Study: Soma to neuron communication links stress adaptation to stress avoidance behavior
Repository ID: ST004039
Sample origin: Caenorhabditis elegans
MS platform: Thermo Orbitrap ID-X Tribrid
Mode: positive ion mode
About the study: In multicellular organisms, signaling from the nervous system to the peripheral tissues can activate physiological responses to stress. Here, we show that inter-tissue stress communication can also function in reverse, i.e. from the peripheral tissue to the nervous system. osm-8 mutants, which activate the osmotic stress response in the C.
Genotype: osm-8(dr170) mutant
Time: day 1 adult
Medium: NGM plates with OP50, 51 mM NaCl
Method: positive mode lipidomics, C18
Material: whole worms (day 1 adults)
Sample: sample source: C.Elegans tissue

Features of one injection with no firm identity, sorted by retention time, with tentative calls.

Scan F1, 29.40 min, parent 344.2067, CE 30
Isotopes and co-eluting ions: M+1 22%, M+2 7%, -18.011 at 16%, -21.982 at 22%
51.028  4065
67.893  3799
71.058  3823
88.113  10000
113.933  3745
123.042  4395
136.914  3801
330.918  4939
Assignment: Ion formula probably C17H30NO6+. This scan alone may not settle the call. Much of the strong signal is not assigned to this ion.

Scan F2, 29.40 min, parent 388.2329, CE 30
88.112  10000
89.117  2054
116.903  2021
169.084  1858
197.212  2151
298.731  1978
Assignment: Ion formula probably C19H34NO7+. This scan alone may not settle the call. The spectrum may be mixed.

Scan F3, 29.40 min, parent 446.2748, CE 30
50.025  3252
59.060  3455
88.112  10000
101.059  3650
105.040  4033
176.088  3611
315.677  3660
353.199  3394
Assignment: Ion formula probably C22H40NO8+. This scan alone may not settle the call. The spectrum may be mixed.

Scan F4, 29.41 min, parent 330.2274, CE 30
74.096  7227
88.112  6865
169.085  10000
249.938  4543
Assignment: Ion formula probably C17H32NO5+. This scan alone may not settle the call. Confidence 0.88. The spectrum may be mixed.
Peak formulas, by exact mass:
m/z 74.096 C4H12N+
m/z 88.112 C5H14N+
m/z 169.085 C9H13O3+
Chance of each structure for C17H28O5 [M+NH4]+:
0.21 Arteether, CCOC1OC2OC3(C)CCC4C(C)CCC(C1C)C24OO3
0.79 not listed

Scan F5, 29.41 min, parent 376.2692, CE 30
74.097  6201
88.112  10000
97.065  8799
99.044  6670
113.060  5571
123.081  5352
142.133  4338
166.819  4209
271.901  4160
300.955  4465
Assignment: Ion formula probably C19H38NO6+. This scan alone may not settle the call. Confidence 0.70. The spectrum may be mixed.
Peak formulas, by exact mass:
m/z 74.097 C4H12N+
m/z 88.112 C5H14N+
m/z 97.065 C6H9O+
m/z 99.044 C5H7O2+
m/z 113.060 C6H9O2+
m/z 123.081 C8H11O+

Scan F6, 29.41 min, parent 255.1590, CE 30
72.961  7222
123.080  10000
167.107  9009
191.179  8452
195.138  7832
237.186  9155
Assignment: Ion formula probably C14H23O4+. Confidence 0.59. The spectrum may be mixed.
Peak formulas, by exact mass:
m/z 123.080 C8H11O+
m/z 167.107 C10H15O2+ loss of C4H8O2
m/z 195.138 C12H19O2+ loss of C2H4O2
Chance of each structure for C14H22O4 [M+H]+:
0.16 CCOC1CC2C(=O)CC(C)(C)CC12OC(C)=O
0.04 CCOC(=O)C1C(C)=CC(OC(C)=O)C(C)C1C
0.80 not listed

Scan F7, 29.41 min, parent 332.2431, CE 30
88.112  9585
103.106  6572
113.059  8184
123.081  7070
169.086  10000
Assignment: Ion formula probably C17H34NO5+. Confidence 0.85. The spectrum may be mixed.
Peak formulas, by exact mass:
m/z 88.112 C5H14N+
m/z 113.059 C6H9O2+
m/z 123.081 C8H11O+
m/z 169.086 C9H13O3+

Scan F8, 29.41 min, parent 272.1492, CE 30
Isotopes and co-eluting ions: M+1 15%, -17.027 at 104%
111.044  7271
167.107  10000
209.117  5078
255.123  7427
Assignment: Ion formula probably C13H22NO5+. Confidence 0.83.
Peak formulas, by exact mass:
m/z 111.044 C6H7O2+
m/z 167.107 C10H15O2+
m/z 209.117 C12H17O3+ loss of CH5NO2
m/z 255.123 C13H19O5+ loss of NH3
